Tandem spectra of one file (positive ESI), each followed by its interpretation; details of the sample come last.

{"spectrum_id": "F1", "pepmass": 590.3580, "productMz": [491.291, 380.212, 379.207, 378.204, 360.194, 282.153, 281.152, 279.132, 262.128, 261.124, 235.139, 234.133, 233.130, 213.160, 185.166, 136.077, 86.098, 70.066], "y": [0.02, 0.05, 0.25, 1.00, 0.04, 0.06, 0.54, 0.05, 0.08, 0.64, 0.04, 0.13, 0.93, 0.08, 0.16, 0.22, 0.04, 0.08], "ion": ["", "", "", "", "", "", "C17H19N3O+•", "", "", "C14H17N2O3+", "", "", "", "C11H21N2O2+", "C10H21N2O+", "", "", ""]}
ID: Likely formula C30H47N5O7 ([M+H]+, ion C30H48N5O7+). Confidence 0.89. It comes off at 240 s.

{"spectrum_id": "F2", "pepmass": 576.3506, "productMz": [467.273, 461.769, 461.273, 447.272, 410.251, 405.230, 404.727, 391.230, 390.731, 356.201, 342.706, 342.203, 231.171, 211.145, 183.149, 155.082, 86.098, 70.066], "y": [0.14, 0.13, 0.15, 0.19, 0.27, 0.70, 1.00, 0.30, 0.60, 0.22, 0.12, 0.37, 0.41, 0.16, 0.41, 0.30, 0.34, 0.16], "ion": ["C22H37N5O6+•", "", "", "C22H35N6O4+ loss of C6H11NO2", "C18H32N7O4+ loss of C10H14O2", "C23H33O6+ loss of C5H13N7", "", "C15H31N6O6+ loss of C13H15N", "", "", "", "", "C11H23N2O3+", "C11H19N2O2+", "C10H19N2O+", "C7H11N2O2+", "", ""]}
ID: Best ion formula, uncertain: C28H46N7O6+. The call may need more than this one scan. Confidence 0.66. It comes off at 273 s.

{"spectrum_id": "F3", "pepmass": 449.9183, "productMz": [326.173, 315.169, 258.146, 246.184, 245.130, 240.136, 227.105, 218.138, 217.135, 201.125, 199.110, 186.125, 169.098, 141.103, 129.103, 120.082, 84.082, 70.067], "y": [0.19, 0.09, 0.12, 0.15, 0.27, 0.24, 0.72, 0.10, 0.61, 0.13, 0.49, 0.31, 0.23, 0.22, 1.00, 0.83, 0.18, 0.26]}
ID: Small ions: 141.103 C7H13N2O+, 129.103 C6H13N2O+, 120.082 C8H10N+, 84.082 C5H10N+. No formula scored well. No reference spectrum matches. It comes off at 238 s.

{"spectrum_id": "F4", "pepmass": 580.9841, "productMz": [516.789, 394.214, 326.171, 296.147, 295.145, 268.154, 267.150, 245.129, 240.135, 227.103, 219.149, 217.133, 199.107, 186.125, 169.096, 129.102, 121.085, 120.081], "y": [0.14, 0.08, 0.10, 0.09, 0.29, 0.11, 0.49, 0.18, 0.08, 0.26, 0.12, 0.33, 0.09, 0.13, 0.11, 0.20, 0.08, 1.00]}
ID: Small ions: 129.102 C6H13N2O+, 120.081 C8H10N+. No formula scored well. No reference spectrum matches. It comes off at 277 s.

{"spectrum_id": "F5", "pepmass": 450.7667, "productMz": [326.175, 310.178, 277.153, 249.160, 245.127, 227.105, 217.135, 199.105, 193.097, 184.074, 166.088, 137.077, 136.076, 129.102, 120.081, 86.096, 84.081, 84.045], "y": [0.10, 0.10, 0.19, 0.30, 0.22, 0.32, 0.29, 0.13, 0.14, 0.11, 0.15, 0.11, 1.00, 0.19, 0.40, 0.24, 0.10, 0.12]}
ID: Small ions: 120.081 C8H10N+, 86.096 C5H12N+, 84.081 C5H10N+, 84.045 C4H6NO+. No formula scored well. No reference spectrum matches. It comes off at 278 s.

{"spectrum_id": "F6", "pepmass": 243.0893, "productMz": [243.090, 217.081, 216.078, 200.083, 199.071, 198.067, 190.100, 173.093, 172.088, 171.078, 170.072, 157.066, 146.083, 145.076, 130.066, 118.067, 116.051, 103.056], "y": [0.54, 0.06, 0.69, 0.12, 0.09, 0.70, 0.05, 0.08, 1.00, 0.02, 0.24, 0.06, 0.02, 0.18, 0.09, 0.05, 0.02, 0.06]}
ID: Likely lumichrome, Cc1cc2nc3[nH]c(=O)[nH]c(=O)c3nc2cc1C (C12H10N4O2, [M+H]+). It comes off at 240 s.

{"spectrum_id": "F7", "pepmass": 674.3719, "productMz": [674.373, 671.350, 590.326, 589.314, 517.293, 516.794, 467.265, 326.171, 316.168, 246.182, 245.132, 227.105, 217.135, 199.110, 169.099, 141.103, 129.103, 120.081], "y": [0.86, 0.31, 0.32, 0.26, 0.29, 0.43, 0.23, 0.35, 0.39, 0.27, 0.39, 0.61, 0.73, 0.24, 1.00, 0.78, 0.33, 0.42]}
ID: Small ions: 129.103 C6H13N2O+, 120.081 C8H10N+. No formula scored well. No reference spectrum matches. It comes off at 238 s.

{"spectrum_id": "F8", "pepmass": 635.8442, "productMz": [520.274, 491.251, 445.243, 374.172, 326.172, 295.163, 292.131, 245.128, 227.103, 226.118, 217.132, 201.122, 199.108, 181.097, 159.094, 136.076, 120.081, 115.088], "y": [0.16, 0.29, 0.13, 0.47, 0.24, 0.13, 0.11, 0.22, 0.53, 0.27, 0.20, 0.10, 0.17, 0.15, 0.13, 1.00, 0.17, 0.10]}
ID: Small ions: 120.081 C8H10N+, 115.088 C5H11N2O+. No formula scored well. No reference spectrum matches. It comes off at 259 s.

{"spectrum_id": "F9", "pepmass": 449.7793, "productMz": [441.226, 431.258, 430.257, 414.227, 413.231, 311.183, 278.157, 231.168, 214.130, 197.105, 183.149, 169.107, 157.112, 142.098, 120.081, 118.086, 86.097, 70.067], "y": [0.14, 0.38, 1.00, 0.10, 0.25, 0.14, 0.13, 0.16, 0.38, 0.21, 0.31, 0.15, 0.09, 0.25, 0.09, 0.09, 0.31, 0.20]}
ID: Small ions: 120.081 C8H10N+, 118.086 C5H12NO2+, 86.097 C5H12N+. No formula scored well. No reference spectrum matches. It comes off at 264 s.

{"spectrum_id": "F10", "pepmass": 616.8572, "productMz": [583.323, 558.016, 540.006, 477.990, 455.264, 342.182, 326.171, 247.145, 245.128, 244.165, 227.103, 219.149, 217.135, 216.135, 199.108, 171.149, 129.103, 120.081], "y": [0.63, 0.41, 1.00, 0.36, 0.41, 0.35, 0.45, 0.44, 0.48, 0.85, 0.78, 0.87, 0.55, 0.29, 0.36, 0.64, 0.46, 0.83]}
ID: Small ions: 129.103 C6H13N2O+, 120.081 C8H10N+. No formula scored well. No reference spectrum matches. It comes off at 271 s.

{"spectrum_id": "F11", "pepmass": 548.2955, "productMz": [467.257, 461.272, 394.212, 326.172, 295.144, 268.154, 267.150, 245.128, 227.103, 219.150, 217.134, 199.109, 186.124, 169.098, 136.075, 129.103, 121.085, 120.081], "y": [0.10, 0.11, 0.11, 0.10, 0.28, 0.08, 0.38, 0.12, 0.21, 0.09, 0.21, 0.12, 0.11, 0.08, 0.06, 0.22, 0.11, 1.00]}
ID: Small ions: 129.103 C6H13N2O+, 120.081 C8H10N+. No formula scored well. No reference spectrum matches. It comes off at 273 s.

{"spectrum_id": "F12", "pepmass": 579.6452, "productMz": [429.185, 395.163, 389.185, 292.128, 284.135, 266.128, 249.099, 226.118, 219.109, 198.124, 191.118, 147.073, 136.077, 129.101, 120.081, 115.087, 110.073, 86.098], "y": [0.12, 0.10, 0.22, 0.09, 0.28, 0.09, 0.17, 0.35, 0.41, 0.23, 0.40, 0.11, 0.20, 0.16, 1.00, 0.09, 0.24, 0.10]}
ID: Small ions: 136.077 C8H10NO+, 120.081 C8H10N+, 115.087 C5H11N2O+. No formula scored well. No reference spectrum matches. It comes off at 255 s.

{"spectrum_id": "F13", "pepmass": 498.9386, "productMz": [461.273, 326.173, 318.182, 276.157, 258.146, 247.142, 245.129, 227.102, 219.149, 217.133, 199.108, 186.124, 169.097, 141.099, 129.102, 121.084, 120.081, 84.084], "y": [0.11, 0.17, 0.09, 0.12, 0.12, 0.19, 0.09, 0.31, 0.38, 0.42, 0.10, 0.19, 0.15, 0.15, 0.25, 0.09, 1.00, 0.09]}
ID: Small ions: 120.081 C8H10N+. No formula scored well. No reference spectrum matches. It comes off at 256 s.

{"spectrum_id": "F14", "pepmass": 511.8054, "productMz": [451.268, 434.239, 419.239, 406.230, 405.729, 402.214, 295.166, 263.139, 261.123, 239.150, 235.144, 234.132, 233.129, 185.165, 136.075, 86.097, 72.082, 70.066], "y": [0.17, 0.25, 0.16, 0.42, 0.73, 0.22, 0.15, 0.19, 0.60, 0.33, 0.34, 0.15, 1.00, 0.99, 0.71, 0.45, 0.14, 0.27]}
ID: Small ions: 86.097 C5H12N+. No formula scored well. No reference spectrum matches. It comes off at 256 s.

{"spectrum_id": "F15", "pepmass": 588.3755, "productMz": [588.374, 471.299, 443.304, 441.309, 358.213, 324.228, 246.132, 245.128, 231.170, 227.176, 218.136, 217.134, 211.144, 199.182, 184.151, 183.150, 120.081, 86.095], "y": [0.38, 0.22, 0.15, 0.18, 0.56, 0.20, 0.19, 1.00, 0.17, 0.11, 0.12, 0.54, 0.54, 0.12, 0.10, 0.43, 0.27, 0.10], "ion": ["C31H50N5O6+ (precursor)", "", "", "C22H41N4O5+ loss of C9H9NO", "C20H28N3O3+", "C17H30N3O3+", "", "C14H17N2O2+", "C11H23N2O3+", "C12H23N2O2+", "", "C13H17N2O+", "C11H19N2O2+", "", "", "C10H19N2O+", "C8H10N+", ""]}
ID: [M+H]+ of C31H49N5O6; a weak lead is CCC(C)C(NC(=O)C1CCCN1C(=O)C(N)Cc1ccccc1)C(=O)NC(CC(C)C)C(=O)NC(C(=O)O)C(C)C or something close to it. Confidence 0.52. It comes off at 275 s.
Ranked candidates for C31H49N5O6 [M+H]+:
0.15 CCC(C)C(NC(=O)C(NC(=O)C1CCCN1C(=O)C(N)Cc1ccccc1)C(C)CC)C(=O)NC(C(=O)O)C(C)C
0.04 CCC(C)C(NC(=O)C1CCCN1C(=O)C(N)Cc1ccccc1)C(=O)NC(CC(C)C)C(=O)NC(C(=O)O)C(C)C
0.81 not listed

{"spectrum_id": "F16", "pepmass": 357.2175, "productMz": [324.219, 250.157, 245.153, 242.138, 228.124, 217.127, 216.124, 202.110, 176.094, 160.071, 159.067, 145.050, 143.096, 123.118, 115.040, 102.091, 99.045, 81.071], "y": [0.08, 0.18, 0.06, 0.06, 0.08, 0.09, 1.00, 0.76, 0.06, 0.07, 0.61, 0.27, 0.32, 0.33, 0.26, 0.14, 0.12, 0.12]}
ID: Likely magnesium adduct ion: MgC17H34N2O2Cl+. Confidence 0.51. It comes off at 240 s.

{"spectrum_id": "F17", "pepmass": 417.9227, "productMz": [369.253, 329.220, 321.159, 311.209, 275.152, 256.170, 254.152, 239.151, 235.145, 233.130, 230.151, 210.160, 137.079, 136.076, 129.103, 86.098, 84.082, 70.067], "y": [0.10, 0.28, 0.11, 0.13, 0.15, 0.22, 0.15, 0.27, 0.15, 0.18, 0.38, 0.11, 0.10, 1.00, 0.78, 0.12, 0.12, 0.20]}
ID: Small ions: 136.076 C8H10NO+, 129.103 C6H13N2O+. No formula scored well. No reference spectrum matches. It comes off at 243 s.

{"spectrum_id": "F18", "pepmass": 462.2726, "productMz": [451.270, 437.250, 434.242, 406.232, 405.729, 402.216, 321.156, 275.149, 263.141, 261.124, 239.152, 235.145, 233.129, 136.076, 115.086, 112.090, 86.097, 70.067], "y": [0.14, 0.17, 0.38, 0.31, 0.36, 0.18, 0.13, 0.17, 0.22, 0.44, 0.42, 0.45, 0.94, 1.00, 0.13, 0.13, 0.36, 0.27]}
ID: Losses from the precursor: C2H4 to 434.242. Small ions: 136.076 C8H10NO+, 115.086 C5H11N2O+, 86.097 C5H12N+. No formula scored well. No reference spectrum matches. It comes off at 247 s.

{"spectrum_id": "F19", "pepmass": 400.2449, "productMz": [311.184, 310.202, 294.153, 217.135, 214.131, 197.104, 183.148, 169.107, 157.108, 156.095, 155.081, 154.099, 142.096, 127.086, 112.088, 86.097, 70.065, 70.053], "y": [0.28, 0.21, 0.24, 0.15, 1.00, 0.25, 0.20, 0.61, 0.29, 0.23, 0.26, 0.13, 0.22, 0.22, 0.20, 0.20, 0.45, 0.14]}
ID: Small ions: 86.097 C5H12N+, 70.065 C4H8N+. No formula scored well. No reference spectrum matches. It comes off at 257 s.

{"spectrum_id": "F20", "pepmass": 643.3822, "productMz": [643.382, 512.289, 489.306, 484.295, 399.203, 343.243, 342.239, 302.150, 284.139, 245.186, 245.130, 212.149, 211.145, 184.153, 183.150, 155.081, 127.087, 120.081], "y": [0.15, 0.11, 0.12, 0.13, 0.19, 0.23, 1.00, 0.15, 0.21, 0.19, 0.09, 0.11, 0.70, 0.07, 0.85, 0.57, 0.27, 0.08], "ion": ["C33H51N6O7+ (precursor)", "C27H38N5O5+ loss of C6H13NO2", "", "", "C21H27N4O4+", "", "C17H32N3O4+", "C16H20N3O3+", "", "C12H25N2O3+", "C14H17N2O2+", "", "C11H19N2O2+", "", "C10H19N2O+", "C7H11N2O2+", "C6H11N2O+", "C8H10N+"]}
ID: [M+H]+ of C33H50N6O7; a weak lead is CCC(C)C(NC(=O)C1CCCN1C(=O)C(Cc1ccccc1)NC(=O)C1CCCN1C(=O)CN)C(=O)NC(CC(C)C)C(=O)O or something close to it. Confidence 0.51. It comes off at 276 s.
Ranked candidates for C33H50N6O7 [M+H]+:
0.20 CCC(C)C(NC(=O)C(NC(=O)C1CCCN1C(=O)C(Cc1ccccc1)NC(=O)C1CCCN1C(=O)CN)C(C)CC)C(=O)O
0.08 CCC(C)C(NC(=O)C1CCCN1C(=O)C(Cc1ccccc1)NC(=O)C1CCCN1C(=O)CN)C(=O)NC(CC(C)C)C(=O)O
0.72 not listed

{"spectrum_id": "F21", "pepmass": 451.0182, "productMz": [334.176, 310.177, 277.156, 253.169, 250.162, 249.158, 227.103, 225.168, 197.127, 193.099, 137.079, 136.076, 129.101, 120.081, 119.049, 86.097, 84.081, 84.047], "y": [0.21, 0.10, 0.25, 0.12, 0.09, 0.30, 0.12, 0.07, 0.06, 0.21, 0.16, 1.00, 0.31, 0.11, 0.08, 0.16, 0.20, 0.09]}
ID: Small ions: 120.081 C8H10N+, 84.081 C5H10N+. No formula scored well. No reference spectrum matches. It comes off at 277 s.

{"spectrum_id": "F22", "pepmass": 384.2169, "productMz": [384.214, 258.112, 201.149, 185.077, 184.073, 127.112, 125.001, 104.108, 98.985, 86.097], "y": [0.09, 0.03, 0.11, 0.06, 1.00, 0.04, 0.15, 0.21, 0.03, 0.05], "ion": ["C16H35NO7P+ (precursor)", "", "C11H21O3+ loss of C5H14NO4P", "", "C5H15NO4P+", "C8H15O+", "C2H6O4P+", "C5H14NO+", "", "C5H12N+"]}
ID: Tentatively the lipid LPC 8:0 (C16H34NO7P, [M+H]+). Confidence 0.60. It comes off at 268 s.

{"spectrum_id": "F23", "pepmass": 572.3446, "productMz": [572.353, 475.280, 474.280, 473.275, 377.229, 376.225, 360.191, 342.180, 333.068, 279.169, 245.129, 217.132, 197.128, 195.110, 170.137, 169.134, 126.056, 120.080], "y": [0.16, 0.06, 0.36, 1.00, 0.09, 0.34, 0.11, 0.10, 0.08, 0.20, 0.15, 0.17, 0.38, 0.10, 0.08, 0.32, 0.11, 0.07], "ion": ["", "", "", "C25H37N4O5+ loss of C5H9NO", "", "C20H30N3O4+ loss of C10H16N2O2", "C19H26N3O4+", "C19H24N3O3+", "", "", "C14H17N2O2+", "", "C10H17N2O2+", "", "", "C9H17N2O+", "", "C8H10N+"]}
ID: [M+H]+ of C30H45N5O6; a weak lead is CC(C)CC(NC(=O)C(Cc1ccccc1)NC(=O)C1CCCN1C(=O)C1CCCN1C(=O)C(N)C(C)C)C(=O)O or something close to it. Confidence 0.53. It comes off at 262 s.
Ranked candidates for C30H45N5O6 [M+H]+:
0.53 CC(C)CC(NC(=O)C(Cc1ccccc1)NC(=O)C1CCCN1C(=O)C1CCCN1C(=O)C(N)C(C)C)C(=O)O
0.05 CCC(C)C(NC(=O)C(Cc1ccccc1)NC(=O)C1CCCN1C(=O)C1CCCN1C(=O)C(N)C(C)C)C(=O)O (in silico)
0.42 not listed

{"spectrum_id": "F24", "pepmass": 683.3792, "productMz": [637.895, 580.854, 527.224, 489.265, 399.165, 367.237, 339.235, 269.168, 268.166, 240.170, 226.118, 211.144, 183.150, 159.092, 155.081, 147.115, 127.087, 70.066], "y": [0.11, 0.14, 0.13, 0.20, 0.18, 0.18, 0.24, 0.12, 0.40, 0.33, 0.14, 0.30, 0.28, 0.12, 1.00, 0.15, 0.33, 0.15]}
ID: Small ions: 159.092 C10H11N2+, 127.087 C6H11N2O+. No formula scored well. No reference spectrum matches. It comes off at 255 s.

{"spectrum_id": "F25", "pepmass": 748.3701, "productMz": [748.370, 546.273, 416.239, 415.235, 342.186, 318.181, 316.131, 314.117, 212.148, 211.145, 205.097, 203.103, 188.071, 185.092, 184.151, 183.149, 175.107, 104.053], "y": [0.07, 0.18, 0.25, 1.00, 0.08, 0.25, 0.14, 0.08, 0.12, 0.65, 0.19, 0.13, 0.06, 0.16, 0.06, 0.44, 0.06, 0.12], "ion": ["C35H54N7O9S+ (precursor)", "", "", "", "", "C17H24N3O3+", "", "", "", "C11H19N2O2+", "C11H13N2O2+", "C8H15N2O4+", "", "C8H13N2O3+", "", "C10H19N2O+", "", "C4H10NS+"]}
ID: [M+H]+ of C35H53N7O9S; a weak lead is CSCCC(NC(=O)C(NC(=O)C(N)C(C)O)C(C)O)C(=O)N1CCCC1C(=O)NC(CC(C)C)C(=O)NC(Cc1c[nH]c2ccccc12)C(=O)O or something close to it. Confidence 0.56. It comes off at 265 s.
Ranked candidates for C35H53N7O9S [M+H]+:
0.56 CSCCC(NC(=O)C(NC(=O)C(N)C(C)O)C(C)O)C(=O)N1CCCC1C(=O)NC(CC(C)C)C(=O)NC(Cc1c[nH]c2ccccc12)C(=O)O
0.05 CCC(C)C(NC(=O)C1CCCN1C(=O)C(CCSC)NC(=O)C(NC(=O)C(N)C(C)O)C(C)O)C(=O)NC(Cc1c[nH]c2ccccc12)C(=O)O (in silico)
0.39 not listed

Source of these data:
Source given for the study: food metagenome
Mass spectrometer: maXis
Study design: A survey of commercially available and homemade beverages (beer, wine, spirits, coffee, tea, milk, juices, soda, kombucha) profiled by untargeted LC-MS/MS for a global foodomics reference. Samples are different beverage types without designed replicates or interventions.
Beverage category: milk_cow
Material: cow milk, local, not pasteurized, etc. 2 day old
Method: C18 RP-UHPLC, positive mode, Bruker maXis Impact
Extract: ethanol extraction
Study: GFOP beverage
MassIVE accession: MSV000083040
